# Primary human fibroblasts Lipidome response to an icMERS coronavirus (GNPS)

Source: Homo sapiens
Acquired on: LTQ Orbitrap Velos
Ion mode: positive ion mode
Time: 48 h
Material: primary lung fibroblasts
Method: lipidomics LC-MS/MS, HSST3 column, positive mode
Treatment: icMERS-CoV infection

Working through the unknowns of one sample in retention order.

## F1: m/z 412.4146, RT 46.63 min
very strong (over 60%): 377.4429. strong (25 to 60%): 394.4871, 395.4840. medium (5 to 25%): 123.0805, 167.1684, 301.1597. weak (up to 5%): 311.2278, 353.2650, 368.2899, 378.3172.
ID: Tentative composition C26H54NO2+. This scan alone may not settle the call. Some main peaks are unassigned, so the spectrum may be mixed.

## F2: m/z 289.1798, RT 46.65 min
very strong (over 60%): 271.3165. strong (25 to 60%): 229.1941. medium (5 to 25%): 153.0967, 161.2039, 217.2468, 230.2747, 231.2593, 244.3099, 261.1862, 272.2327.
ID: Tentative composition C18H25O3+.

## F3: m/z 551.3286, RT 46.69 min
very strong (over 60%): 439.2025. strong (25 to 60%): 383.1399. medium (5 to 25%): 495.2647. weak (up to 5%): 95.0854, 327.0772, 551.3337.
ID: Tentatively bis(2,4-ditert-butylphenyl) phenyl phosphate, CC(C)(C)c1ccc(OP(=O)(Oc2ccccc2)Oc2ccc(C(C)(C)C)cc2C(C)(C)C)c(C(C)(C)C)c1 or a related isomer (C34H47O4P, [M+H]+).
Candidates for C34H47O4P [M+H]+, with the chance of each: 0.34 bis(2,4-ditert-butylphenyl) phenyl phosphate, CC(C)(C)c1ccc(OP(=O)(Oc2ccccc2)Oc2ccc(C(C)(C)C)cc2C(C)(C)C)c(C(C)(C)C)c1 | 0.66 none of these
Assigned peaks: 383.1399 C22H24O4P+ (C12H24 lost) | 439.2025 C26H32O4P+ (C8H16 lost) | 495.2647 C30H40O4P+ (C4H8 lost) | 551.3337 precursor

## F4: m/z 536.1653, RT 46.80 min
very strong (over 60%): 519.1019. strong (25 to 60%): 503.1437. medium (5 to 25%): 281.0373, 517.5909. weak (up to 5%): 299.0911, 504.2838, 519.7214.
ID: Reads as siloxane background ion. This scan alone may not settle the call.

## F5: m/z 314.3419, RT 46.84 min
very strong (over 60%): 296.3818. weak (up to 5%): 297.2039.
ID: Tentative composition C20H44NO+. This scan alone may not settle the call.

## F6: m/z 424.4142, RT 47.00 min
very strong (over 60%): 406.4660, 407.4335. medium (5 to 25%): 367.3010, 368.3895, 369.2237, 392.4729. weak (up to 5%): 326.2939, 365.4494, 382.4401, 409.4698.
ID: Tentative composition C27H54NO2+. This scan alone may not settle the call. Some main peaks are unassigned, so the spectrum may be mixed.

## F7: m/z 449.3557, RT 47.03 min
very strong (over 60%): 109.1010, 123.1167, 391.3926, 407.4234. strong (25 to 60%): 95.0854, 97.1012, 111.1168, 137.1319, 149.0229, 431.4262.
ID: Fragments with one fitting formula: 137.1319 C10H17+, 123.1167 C9H15+, 111.1168 C8H15+, 109.1010 C8H13+, 97.1012 C7H13+, 95.0854 C7H11+. No confident formula. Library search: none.

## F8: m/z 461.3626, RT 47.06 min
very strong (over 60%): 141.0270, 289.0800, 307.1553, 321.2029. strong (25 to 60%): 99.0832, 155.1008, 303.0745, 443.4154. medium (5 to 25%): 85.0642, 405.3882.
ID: Tentative composition C29H49O4+. Some main peaks are unassigned, so the spectrum may be mixed.

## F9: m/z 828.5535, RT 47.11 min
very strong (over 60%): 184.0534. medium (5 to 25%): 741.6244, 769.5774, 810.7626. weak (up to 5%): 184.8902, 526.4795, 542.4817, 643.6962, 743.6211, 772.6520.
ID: Tentative composition C48H79NO8P+. This scan alone may not settle the call.

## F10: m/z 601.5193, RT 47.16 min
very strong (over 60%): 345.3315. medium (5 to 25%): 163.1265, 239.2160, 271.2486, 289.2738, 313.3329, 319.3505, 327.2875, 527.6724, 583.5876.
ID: Tentative composition C39H69O4+. This scan alone may not settle the call.

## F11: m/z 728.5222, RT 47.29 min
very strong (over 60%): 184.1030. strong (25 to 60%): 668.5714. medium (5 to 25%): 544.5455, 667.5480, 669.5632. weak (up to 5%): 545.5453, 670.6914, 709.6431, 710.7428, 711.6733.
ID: Composition C40H75NO8P+; not identified further. This scan alone may not settle the call.

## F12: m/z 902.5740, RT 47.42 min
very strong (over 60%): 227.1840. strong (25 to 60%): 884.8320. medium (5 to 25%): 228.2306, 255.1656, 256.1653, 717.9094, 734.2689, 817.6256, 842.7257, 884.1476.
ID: Tentative composition C47H85NO13P+. This ion alone may not settle the call. Some main peaks are unassigned, so the spectrum may be mixed.

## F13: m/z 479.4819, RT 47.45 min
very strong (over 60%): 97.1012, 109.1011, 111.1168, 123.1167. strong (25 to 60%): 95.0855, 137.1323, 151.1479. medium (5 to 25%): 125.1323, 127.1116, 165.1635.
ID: Tentative composition C32H63O2+. This scan alone may not settle the call.
Assigned peaks: 95.0855 C7H11+ | 97.1012 C7H13+ | 109.1011 C8H13+ | 111.1168 C8H15+ | 123.1167 C9H15+ | 125.1323 C9H17+ | 127.1116 C8H15O+ | 137.1323 C10H17+ | 151.1479 C11H19+ | 165.1635 C12H21+

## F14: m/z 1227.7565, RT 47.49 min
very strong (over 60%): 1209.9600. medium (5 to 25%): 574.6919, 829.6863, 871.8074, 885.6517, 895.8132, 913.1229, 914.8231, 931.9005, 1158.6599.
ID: Tentative composition C60H111N2O23+. This ion alone may not settle the call. Some main peaks are unassigned, so the spectrum may be mixed.

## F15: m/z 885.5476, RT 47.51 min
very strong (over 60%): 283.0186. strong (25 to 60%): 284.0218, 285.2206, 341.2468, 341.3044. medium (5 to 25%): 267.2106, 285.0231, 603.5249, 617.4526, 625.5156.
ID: Composition C47H82O13P+; not identified further. Class: Glycerophospholipids.
Assigned peaks: 267.2106 C20H27+ | 285.2206 C20H29O+ | 341.3044 C21H41O3+ | 617.4526 C34H66O7P+

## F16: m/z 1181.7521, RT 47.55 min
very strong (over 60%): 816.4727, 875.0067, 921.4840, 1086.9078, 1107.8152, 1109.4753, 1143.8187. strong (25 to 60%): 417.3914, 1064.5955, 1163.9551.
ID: Tentative composition C59H109N2O21+. This scan alone may not settle the call. Some main peaks are unassigned, so the spectrum may be mixed.

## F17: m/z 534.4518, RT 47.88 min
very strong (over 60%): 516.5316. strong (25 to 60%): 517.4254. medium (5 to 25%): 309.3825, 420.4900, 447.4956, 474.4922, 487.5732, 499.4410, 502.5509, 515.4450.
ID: Tentative composition C33H60NO4+.

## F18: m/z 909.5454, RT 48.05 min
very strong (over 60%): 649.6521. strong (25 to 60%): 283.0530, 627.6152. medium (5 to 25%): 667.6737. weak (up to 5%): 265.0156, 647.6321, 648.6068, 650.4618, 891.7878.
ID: Tentative composition C47H83NaO13P+. This scan alone may not settle the call. Some main peaks are unassigned, so the spectrum may be mixed.

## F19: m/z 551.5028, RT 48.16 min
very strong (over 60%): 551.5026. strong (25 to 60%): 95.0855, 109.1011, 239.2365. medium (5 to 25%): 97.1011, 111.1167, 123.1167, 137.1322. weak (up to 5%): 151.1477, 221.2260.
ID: Composition C35H67O4+; not identified further. Class: Glycerolipids.
Assigned peaks: 95.0855 C7H11+ | 97.1011 C7H13+ | 109.1011 C8H13+ | 111.1167 C8H15+ | 123.1167 C9H15+ | 137.1322 C10H17+ | 151.1477 C11H19+ | 221.2260 C16H29+ | 239.2365 C16H31O+ | 551.5026 precursor

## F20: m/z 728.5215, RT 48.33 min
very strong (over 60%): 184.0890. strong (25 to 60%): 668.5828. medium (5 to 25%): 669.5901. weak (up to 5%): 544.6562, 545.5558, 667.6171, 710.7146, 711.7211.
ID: A weak lead: PC 32:3, C40H74NO8P, [M+H]+.

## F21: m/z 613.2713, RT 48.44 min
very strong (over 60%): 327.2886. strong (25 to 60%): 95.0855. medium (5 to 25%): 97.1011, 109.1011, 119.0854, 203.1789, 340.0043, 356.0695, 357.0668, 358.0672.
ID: Fragments with one fitting formula: 119.0854 C9H11+, 109.1011 C8H13+, 97.1011 C7H13+, 95.0855 C7H11+. No confident formula. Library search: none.

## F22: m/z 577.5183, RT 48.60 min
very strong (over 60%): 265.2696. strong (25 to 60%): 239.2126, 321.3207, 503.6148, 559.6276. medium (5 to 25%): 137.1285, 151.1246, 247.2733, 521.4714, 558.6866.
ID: Composition C37H69O4+; not identified further. This scan alone may not settle the call.

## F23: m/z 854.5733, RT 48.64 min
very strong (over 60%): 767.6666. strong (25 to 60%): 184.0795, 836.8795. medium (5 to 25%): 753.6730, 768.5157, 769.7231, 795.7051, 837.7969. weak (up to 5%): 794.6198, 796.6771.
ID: Tentative composition C50H81NO8P+. This scan alone may not settle the call. Some main peaks are unassigned, so the spectrum may be mixed.

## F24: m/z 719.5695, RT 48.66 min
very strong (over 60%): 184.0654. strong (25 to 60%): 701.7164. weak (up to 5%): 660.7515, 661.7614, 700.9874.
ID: Ion C39H80N2O7P+, likely [M+H]+ of C39H79N2O7P; structure open. This scan alone may not settle the call.

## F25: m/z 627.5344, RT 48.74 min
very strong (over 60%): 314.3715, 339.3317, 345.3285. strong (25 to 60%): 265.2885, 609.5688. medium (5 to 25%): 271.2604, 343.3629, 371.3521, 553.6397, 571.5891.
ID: Composition C41H71O4+; not identified further. This scan alone may not settle the call.

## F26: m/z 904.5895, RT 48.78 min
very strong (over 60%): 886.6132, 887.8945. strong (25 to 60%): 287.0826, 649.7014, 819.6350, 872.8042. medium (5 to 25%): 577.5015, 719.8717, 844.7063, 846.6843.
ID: Tentative composition C47H87NO13P+. Some main peaks are unassigned, so the spectrum may be mixed.

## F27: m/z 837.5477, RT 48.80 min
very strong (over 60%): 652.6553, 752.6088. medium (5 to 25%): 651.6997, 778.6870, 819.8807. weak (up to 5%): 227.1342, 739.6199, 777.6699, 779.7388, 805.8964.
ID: Tentative composition C43H82O13P+. This ion alone may not settle the call. Some main peaks are unassigned, so the spectrum may be mixed.

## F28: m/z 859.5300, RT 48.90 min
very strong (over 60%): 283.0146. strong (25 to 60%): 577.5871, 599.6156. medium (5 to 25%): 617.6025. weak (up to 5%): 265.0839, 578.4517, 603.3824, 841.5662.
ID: Tentative composition C43H81NaO13P+.

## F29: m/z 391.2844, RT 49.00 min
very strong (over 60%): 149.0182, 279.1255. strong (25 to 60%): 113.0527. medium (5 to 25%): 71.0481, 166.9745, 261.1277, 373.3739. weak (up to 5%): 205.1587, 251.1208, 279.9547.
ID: Tentative composition C24H39O4+. Some main peaks are unassigned, so the spectrum may be mixed.

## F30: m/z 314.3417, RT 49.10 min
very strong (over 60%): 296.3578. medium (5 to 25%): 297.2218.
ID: Tentative composition C20H44NO+. This scan alone may not settle the call.

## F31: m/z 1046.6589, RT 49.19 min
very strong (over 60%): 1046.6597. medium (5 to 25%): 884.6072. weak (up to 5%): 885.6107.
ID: Tentatively iGb3Cer d18:1/16:0, CCCCCCCCCCCCCC=CC(O)C(COC1OC(CO)C(OC2OC(CO)C(O)C(OC3OC(CO)C(O)C(O)C3O)C2O)C(O)C1O)NC(=O)CCCCCCCCCCCCCCC or a related isomer (C52H97NO18, [M+Na]+).
Candidates for C52H97NO18 [M+Na]+, with the chance of each: 0.11 CCCCCCCCCCCCCC=CC(O)C(COC1OC(CO)C(OC2OC(CO)C(OC3OC(CO)C(O)C(O)C3O)C(O)C2O)C(O)C1O)NC(=O)CCCCCCCCCCCCCCC | 0.07 iGb3Cer d18:1/16:0, CCCCCCCCCCCCCC=CC(O)C(COC1OC(CO)C(OC2OC(CO)C(O)C(OC3OC(CO)C(O)C(O)C3O)C2O)C(O)C1O)NC(=O)CCCCCCCCCCCCCCC | 0.82 none of these
Assigned peaks: 884.6072 C46H87NNaO13+ (C6H10O5 lost) | 1046.6597 precursor

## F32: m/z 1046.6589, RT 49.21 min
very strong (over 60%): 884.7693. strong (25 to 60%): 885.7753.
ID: Tentative composition C52H97NNaO18+. This scan alone may not settle the call.

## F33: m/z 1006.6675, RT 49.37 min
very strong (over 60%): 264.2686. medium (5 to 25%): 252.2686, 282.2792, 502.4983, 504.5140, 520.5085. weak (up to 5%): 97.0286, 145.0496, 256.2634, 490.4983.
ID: Tentatively iGb3Cer d18:1/16:0, CCCCCCCCCCCCCC=CC(O)C(COC1OC(CO)C(OC2OC(CO)C(O)C(OC3OC(CO)C(O)C(O)C3O)C2O)C(O)C1O)NC(=O)CCCCCCCCCCCCCCC or a related isomer (C52H97NO18, [M+H-H2O]+). Class: Sphingolipids.
Candidates for C52H97NO18 [M+H-H2O]+, with the chance of each: 0.24 CCCCCCCCCCCCCC=CC(O)C(COC1OC(CO)C(OC2OC(CO)C(OC3OC(CO)C(O)C(O)C3O)C(O)C2O)C(O)C1O)NC(=O)CCCCCCCCCCCCCCC | 0.06 iGb3Cer d18:1/16:0, CCCCCCCCCCCCCC=CC(O)C(COC1OC(CO)C(OC2OC(CO)C(O)C(OC3OC(CO)C(O)C(O)C3O)C2O)C(O)C1O)NC(=O)CCCCCCCCCCCCCCC | 0.04 CCCCCCCCCCCCCC=CC(O)C(COC1OC(COC2OC(COC3OC(CO)C(O)C(O)C3O)C(O)C(O)C2O)C(O)C(O)C1O)NC(=O)CCCCCCCCCCCCCCC | 0.66 none of these
Assigned peaks: 252.2686 C17H34N+ | 264.2686 C18H34N+ | 282.2792 C18H36NO+ | 502.4983 C34H64NO+ | 504.5140 C34H66NO+

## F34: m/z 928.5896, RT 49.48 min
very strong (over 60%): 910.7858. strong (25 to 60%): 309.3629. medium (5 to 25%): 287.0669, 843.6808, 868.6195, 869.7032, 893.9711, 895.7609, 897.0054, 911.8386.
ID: Tentative composition C49H87NO13P+. Some main peaks are unassigned, so the spectrum may be mixed.
